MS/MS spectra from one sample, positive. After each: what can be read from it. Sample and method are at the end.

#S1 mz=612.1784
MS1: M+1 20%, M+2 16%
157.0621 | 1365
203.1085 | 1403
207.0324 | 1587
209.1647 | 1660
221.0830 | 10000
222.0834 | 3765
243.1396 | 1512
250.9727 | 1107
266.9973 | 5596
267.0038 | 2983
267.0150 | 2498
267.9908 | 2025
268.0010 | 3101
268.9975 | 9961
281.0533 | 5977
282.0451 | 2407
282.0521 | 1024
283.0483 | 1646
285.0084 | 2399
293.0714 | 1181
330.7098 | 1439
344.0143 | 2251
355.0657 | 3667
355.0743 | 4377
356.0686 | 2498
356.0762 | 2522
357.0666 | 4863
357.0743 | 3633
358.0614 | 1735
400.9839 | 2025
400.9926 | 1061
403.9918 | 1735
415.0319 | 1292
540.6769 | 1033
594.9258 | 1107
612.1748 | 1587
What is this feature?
Reads as siloxane background ion. A better scan would help confirm this. Confidence 0.93. tR 57 s. Collision energy 15.

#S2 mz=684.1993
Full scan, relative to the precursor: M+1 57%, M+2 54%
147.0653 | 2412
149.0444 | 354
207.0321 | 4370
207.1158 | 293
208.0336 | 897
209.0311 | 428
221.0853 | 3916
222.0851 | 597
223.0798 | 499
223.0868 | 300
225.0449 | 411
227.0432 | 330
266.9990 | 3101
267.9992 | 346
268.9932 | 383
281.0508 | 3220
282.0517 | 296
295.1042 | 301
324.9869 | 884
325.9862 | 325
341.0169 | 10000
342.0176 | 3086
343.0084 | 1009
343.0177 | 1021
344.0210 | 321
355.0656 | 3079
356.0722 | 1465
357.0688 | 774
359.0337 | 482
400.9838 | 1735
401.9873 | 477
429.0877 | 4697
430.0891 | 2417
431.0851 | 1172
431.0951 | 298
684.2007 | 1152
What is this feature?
Reads as siloxane background ion. Confidence 0.95. tR 91 s. Collision energy 15.

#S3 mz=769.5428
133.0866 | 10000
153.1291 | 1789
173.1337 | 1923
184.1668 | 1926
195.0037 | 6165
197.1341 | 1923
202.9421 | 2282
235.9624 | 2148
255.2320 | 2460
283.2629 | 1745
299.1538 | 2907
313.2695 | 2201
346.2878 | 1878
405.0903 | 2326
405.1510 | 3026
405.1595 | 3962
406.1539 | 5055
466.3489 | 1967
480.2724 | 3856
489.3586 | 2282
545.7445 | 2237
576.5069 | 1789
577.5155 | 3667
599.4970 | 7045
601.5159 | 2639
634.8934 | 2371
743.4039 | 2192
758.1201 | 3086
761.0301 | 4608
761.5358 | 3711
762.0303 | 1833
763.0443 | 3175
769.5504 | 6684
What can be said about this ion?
Fragments with one fitting formula: 173.1337 C13H17+, 133.0866 C6H13O3+. Possible markers: 133.0866 (polyethylene glycol unit). No confident formula. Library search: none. The spectrum may be mixed. tR 93 s. Collision energy 15.

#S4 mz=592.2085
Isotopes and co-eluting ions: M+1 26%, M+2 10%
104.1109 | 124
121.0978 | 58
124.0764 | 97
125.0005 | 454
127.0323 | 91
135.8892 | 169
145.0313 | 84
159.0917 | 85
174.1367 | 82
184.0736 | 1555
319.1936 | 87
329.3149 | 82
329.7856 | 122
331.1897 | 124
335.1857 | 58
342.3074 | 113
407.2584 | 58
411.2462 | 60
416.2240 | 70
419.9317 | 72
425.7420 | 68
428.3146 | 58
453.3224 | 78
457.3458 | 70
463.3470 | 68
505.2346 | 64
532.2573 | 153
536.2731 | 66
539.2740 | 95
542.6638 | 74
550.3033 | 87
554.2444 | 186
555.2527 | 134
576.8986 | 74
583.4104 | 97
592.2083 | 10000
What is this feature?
Fragments with one fitting formula: 159.0917 C10H11N2+, 124.0764 C7H10NO+. No confident formula. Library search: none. tR 182 s. Collision energy 15.

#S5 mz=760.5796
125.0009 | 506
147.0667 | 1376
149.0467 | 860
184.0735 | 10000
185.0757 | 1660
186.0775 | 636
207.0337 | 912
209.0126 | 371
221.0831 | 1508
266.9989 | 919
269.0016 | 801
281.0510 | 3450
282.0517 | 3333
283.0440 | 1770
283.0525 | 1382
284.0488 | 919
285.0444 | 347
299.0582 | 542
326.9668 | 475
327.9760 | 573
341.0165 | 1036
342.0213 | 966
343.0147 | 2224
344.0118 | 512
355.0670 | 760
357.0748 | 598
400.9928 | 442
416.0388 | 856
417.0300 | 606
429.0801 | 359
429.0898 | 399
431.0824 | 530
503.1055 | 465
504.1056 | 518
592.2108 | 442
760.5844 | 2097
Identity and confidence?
Likely formula C42H82NO8P ([M+H]+, ion C42H83NO8P+). The spectrum may be mixed. tR 187 s. Collision energy 15.

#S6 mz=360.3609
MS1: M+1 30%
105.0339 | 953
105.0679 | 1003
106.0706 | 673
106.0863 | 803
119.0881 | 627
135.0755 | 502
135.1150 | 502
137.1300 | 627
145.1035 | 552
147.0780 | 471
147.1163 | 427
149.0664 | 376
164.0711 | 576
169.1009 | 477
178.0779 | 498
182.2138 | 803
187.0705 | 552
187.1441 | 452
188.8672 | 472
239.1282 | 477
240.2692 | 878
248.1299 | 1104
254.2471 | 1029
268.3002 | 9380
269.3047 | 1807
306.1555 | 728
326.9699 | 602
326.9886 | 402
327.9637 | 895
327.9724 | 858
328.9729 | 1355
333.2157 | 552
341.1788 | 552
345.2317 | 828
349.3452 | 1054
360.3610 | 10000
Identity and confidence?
Peaks explained: 268.3002 C18H38N+, 240.2692 C16H34N+. [M]+ of C25H46N; a weak lead is Cetalkonium, CCCCCCCCCCCCCCCC[N+](C)(C)Cc1ccccc1 or something close to it. Class: Benzene and substituted derivatives. Confidence 0.61. tR 224 s. Collision energy 15.
Candidates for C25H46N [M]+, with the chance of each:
  0.61 Cetalkonium, CCCCCCCCCCCCCCCC[N+](C)(C)Cc1ccccc1
  0.03 benzyl-diethyl-tetradecylazanium, CCCCCCCCCCCCCC[N+](CC)(CC)Cc1ccccc1
  0.36 none of these

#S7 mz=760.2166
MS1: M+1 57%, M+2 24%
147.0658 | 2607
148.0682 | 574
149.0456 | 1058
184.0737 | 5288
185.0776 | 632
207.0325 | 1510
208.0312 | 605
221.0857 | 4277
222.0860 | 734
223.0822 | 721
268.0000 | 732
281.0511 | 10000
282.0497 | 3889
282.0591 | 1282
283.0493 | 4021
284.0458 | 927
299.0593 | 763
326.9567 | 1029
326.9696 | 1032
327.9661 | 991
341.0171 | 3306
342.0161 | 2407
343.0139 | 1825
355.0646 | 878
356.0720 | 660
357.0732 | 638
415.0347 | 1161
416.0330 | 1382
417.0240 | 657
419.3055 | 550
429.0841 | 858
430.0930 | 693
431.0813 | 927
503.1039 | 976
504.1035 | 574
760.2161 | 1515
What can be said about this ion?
Reads as siloxane background ion. Confidence 0.95. tR 232 s. Collision energy 15.

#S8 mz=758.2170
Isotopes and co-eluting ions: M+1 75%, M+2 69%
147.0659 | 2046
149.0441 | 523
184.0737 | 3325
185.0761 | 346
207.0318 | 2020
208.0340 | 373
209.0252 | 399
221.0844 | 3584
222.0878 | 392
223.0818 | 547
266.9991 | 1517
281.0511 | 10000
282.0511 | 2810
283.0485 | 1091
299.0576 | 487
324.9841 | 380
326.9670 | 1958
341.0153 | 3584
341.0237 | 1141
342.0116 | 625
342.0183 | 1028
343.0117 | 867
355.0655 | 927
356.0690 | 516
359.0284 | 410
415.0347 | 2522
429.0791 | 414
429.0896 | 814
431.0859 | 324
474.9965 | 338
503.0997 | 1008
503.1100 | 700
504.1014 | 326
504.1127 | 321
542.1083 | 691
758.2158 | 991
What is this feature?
Reads as siloxane background ion. Confidence 0.95. tR 239 s. Collision energy 15.

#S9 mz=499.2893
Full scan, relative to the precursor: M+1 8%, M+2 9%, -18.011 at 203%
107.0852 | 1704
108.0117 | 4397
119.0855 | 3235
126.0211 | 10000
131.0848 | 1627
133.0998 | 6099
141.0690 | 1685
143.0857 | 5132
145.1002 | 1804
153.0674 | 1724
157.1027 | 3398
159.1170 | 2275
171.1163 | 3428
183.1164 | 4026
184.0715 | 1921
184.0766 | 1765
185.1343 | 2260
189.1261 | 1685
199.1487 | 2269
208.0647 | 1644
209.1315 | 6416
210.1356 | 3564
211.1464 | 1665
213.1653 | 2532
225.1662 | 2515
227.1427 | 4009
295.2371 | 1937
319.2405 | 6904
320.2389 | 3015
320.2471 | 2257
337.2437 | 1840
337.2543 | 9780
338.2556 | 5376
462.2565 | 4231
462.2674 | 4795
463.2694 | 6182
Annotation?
Losses from the precursor: 2 H2O to 463.2694. [M+H-H2O]+ of C26H45NO7S; probably Taurocholic acid, CC(CCC(=O)NCCS(=O)(=O)O)C1CCC2C3C(O)CC4CC(O)CCC4(C)C3CC(O)C12C or a near isomer. Class: Steroids and steroid derivatives. The selected precursor is its M+1 isotope peak. Confidence 0.83. tR 265 s. Collision energy 15.

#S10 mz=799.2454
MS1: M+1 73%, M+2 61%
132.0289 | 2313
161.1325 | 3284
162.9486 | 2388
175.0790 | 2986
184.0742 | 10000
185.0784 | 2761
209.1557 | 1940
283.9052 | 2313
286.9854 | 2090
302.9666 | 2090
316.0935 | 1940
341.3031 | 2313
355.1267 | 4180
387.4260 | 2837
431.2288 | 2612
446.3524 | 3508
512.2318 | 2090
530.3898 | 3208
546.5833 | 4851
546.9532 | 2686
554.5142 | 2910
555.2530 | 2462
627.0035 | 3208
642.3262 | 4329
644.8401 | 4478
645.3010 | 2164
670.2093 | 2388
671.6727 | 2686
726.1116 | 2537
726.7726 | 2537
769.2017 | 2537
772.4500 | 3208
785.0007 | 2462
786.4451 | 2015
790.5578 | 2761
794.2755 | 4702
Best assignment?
Losses from the precursor: C5H7NO3 to 670.2093. Fragments with one fitting formula: 161.1325 C12H17+. No confident formula. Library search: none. tR 361 s. Collision energy 15.

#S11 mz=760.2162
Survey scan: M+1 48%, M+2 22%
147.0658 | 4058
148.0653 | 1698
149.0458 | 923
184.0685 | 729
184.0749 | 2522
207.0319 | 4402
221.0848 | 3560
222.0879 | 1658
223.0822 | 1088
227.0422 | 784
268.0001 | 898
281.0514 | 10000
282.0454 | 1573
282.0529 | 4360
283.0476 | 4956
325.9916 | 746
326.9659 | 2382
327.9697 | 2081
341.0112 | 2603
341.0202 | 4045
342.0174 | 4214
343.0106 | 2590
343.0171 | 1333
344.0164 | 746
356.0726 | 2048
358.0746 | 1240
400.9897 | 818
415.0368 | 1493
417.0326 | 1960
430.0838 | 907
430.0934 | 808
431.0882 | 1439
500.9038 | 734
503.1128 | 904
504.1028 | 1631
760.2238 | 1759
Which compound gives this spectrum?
Reads as siloxane background ion. Confidence 0.95. tR 365 s. Collision energy 15.

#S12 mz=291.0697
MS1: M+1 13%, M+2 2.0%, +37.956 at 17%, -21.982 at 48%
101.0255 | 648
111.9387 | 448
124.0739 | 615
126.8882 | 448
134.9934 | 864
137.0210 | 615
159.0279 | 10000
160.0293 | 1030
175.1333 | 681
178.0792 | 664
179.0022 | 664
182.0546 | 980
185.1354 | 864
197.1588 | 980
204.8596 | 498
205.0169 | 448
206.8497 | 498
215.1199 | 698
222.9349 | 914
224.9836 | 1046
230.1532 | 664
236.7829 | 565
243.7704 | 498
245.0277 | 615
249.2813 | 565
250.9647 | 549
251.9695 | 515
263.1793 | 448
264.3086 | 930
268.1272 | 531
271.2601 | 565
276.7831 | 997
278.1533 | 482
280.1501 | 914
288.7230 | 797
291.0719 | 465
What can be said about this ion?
Losses from the precursor: C5H8O4 to 159.0279. [M+Na]+ of C10H12N4O5, probably Inosine, O=c1nc[nH]c2c1ncn2C1OC(CO)C(O)C1O. A better scan would help confirm this. Confidence 0.87. tR 372 s. Collision energy 15.
Candidates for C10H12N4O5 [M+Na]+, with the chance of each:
  0.87 Inosine, O=c1nc[nH]c2c1ncn2C1OC(CO)C(O)C1O
  0.13 none of these

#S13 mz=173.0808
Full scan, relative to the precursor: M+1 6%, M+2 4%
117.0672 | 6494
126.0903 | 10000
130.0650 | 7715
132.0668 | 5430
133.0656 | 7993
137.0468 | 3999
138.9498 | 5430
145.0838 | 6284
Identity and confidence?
Tentative composition C8H13O4+. May be an in-source fragment. Much of the strong signal is not assigned to this ion. tR 387 s. Collision energy 15.

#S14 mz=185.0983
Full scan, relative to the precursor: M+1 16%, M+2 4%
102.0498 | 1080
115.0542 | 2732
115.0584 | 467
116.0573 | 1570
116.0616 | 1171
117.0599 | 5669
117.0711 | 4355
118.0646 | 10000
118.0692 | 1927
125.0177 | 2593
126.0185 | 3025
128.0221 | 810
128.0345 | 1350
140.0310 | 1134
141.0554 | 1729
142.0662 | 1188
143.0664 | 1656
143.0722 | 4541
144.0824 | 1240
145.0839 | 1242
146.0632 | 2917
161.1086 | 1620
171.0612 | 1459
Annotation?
Fragments with one fitting formula: 117.0711 C9H9+. No confident formula. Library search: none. tR 396 s. Collision energy 15.

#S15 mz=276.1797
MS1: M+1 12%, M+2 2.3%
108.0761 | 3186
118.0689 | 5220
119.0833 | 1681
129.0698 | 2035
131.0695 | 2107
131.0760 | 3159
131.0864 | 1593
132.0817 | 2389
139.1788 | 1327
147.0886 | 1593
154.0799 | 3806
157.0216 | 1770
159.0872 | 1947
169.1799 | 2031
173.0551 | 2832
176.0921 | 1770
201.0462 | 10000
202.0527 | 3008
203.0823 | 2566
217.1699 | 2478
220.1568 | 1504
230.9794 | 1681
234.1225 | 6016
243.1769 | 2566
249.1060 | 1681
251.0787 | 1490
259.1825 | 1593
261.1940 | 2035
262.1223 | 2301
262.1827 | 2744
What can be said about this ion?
Fragments with one fitting formula: 132.0817 C9H10N+, 131.0864 C10H11+, 129.0698 C10H9+. No confident formula. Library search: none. tR 472 s. Collision energy 15.

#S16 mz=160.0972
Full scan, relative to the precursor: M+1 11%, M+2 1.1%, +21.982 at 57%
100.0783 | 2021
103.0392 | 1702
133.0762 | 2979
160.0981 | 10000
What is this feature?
Tentative composition C7H14NO3+. tR 487 s. Collision energy 15.

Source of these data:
Instrument: Waters SYNAPT G2-S
